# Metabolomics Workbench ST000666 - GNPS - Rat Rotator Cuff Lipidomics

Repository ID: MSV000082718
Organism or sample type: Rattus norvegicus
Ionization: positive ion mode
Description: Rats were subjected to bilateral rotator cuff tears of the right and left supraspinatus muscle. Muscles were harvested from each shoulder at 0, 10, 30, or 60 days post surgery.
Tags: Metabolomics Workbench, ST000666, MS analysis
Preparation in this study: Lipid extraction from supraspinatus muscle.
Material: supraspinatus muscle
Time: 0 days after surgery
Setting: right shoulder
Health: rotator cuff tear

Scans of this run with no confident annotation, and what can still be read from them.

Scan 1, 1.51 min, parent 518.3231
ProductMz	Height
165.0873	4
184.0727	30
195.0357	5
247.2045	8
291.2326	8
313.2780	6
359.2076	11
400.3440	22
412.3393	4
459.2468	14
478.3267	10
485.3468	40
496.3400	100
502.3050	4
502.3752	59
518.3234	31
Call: Tentative composition C24H50NNaO7P+. A better scan would help confirm this. Much of the strong signal is not assigned to this ion.

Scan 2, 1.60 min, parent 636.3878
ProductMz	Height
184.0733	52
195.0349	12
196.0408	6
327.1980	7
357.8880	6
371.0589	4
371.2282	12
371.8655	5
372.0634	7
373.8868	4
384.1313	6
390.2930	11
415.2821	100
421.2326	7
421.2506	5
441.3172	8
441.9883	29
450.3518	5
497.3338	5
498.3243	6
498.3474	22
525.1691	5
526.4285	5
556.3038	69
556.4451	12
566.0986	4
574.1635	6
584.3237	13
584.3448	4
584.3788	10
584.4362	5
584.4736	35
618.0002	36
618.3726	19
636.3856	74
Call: Tentative composition C31H59NO10P+.
Fragment ions: 184.0733 C5H15NO4P+; 390.2930 C28H38O+•; 415.2821 C19H44O7P+; 421.2326 C20H38O7P+; 498.3474 C28H51O5P+•; 556.3038 C28H47NO8P+ (loss of C3H12O2); 618.3726 C31H57NO9P+ (loss of H2O); 636.3856 C31H59NO10P+ (precursor)

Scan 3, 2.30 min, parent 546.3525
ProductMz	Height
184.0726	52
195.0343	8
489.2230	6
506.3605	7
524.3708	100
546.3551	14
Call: The ion is C26H54NNaO7P+. Much of the strong signal is not assigned to this ion.

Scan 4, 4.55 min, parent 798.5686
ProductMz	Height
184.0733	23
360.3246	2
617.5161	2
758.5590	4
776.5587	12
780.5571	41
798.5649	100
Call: Likely the lipid PC 36:4;O (C44H80NO9P, [M+H]+).
Fragment ions: 184.0733 C5H15NO4P+; 360.3246 C24H42NO+; 780.5571 C44H79NO8P+ (loss of H2O); 798.5649 C44H81NO9P+ (precursor)

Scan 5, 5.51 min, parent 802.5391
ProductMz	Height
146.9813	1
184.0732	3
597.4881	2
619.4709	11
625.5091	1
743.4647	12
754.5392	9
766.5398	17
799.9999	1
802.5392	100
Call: Tentative composition C46H77NO8P+.
Fragment ions: 184.0732 C5H15NO4P+; 743.4647 C43H68O8P+ (loss of C3H9N); 802.5392 C46H77NO8P+ (precursor)

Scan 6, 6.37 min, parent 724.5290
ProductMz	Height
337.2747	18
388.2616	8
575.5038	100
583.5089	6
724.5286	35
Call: Tentative composition C41H75NO7P+.
Fragment ions: 337.2747 C21H37O3+; 575.5038 C37H67O4+ (loss of C4H8NO3P); 583.5089 C39H67O3+ (loss of C2H8NO4P); 724.5286 C41H75NO7P+ (precursor)

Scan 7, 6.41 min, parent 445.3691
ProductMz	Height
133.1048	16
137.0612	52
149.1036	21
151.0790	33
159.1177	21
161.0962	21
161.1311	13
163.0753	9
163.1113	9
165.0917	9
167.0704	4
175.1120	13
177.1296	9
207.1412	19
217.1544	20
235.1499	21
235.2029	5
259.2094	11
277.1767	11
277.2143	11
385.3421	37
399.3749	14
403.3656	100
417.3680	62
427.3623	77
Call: Fragments with one fitting formula: 165.0917 C10H13O2+, 159.1177 C12H15+. No formula scored well. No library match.

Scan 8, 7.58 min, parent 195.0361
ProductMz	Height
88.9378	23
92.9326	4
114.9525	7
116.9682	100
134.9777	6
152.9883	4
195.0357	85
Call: Likely inorganic or metal-containing ion.
